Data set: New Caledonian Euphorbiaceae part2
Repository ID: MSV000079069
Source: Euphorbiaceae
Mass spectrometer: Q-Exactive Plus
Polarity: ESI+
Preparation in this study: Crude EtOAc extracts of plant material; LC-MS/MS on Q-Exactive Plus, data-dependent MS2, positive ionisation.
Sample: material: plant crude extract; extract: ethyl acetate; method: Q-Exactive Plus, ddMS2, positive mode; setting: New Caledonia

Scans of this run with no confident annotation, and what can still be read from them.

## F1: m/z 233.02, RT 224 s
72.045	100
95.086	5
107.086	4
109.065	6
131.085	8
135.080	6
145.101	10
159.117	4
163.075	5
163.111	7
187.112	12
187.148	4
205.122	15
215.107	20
No confident match or formula.

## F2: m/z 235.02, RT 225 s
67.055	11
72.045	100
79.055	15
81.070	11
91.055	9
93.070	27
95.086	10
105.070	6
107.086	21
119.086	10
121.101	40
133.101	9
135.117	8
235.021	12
Fragments with one fitting formula: 79.055 C6H7+, 67.055 C5H7+.

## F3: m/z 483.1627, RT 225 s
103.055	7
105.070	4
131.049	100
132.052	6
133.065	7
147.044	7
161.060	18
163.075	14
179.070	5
Fragments with one fitting formula: 103.055 C8H7+.

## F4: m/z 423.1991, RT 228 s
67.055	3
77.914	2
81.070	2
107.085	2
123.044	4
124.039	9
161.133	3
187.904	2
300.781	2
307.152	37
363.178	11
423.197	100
Fragments with one fitting formula: 161.133 C12H17+, 81.070 C6H9+, 67.055 C5H7+.

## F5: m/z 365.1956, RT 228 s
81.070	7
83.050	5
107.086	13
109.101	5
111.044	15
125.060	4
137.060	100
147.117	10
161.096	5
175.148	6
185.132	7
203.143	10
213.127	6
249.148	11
Fragments with one fitting formula: 147.117 C11H15+, 107.086 C8H11+, 81.070 C6H9+.

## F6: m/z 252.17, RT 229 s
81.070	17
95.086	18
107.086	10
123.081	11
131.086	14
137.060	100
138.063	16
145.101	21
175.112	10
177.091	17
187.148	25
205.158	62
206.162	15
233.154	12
Fragments with one fitting formula: 145.101 C11H13+, 95.086 C7H11+, 81.070 C6H9+.

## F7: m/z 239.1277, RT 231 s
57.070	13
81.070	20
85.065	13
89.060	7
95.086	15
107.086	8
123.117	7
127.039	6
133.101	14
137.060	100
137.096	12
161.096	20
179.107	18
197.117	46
Fragments with one fitting formula: 95.086 C7H11+, 85.065 C5H9O+, 81.070 C6H9+.

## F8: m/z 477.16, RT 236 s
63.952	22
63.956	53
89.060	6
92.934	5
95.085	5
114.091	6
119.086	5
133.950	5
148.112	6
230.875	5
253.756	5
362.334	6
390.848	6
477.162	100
Fragments with one fitting formula: 148.112 C10H14N+, 119.086 C9H11+, 89.060 C4H9O2+.

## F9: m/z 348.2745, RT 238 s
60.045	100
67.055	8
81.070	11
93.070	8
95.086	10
Fragments with one fitting formula: 95.086 C7H11+, 81.070 C6H9+, 60.045 C2H6NO+.

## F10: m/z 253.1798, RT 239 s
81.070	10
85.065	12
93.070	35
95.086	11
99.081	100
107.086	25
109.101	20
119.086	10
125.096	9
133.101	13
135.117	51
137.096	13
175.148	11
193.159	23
Fragments with one fitting formula: 135.117 C10H15+, 107.086 C8H11+, 93.070 C7H9+.

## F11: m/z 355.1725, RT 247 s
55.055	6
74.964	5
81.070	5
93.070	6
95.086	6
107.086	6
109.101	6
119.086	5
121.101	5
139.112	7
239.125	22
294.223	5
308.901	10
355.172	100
Fragments with one fitting formula: 95.086 C7H11+, 93.070 C7H9+, 55.055 C4H7+.

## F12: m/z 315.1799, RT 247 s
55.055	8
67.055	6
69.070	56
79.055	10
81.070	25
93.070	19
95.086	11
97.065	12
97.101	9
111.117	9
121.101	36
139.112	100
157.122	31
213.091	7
Fragments with one fitting formula: 93.070 C7H9+, 81.070 C6H9+, 69.070 C5H9+.

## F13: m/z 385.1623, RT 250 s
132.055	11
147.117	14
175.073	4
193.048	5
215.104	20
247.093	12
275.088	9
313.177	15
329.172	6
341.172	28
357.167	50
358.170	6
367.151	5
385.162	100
Fragments with one fitting formula: 147.117 C11H15+.

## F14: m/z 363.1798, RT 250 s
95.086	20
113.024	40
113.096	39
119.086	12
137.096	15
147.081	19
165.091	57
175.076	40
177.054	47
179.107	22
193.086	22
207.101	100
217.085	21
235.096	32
Fragments with one fitting formula: 119.086 C9H11+, 113.024 C5H5O3+, 95.086 C7H11+.

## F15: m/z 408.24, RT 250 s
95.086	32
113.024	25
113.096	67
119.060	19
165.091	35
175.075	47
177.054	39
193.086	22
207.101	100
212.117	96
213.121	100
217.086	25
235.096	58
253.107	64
Fragments with one fitting formula: 119.060 C7H7N2+, 113.024 C5H5O3+, 95.086 C7H11+.
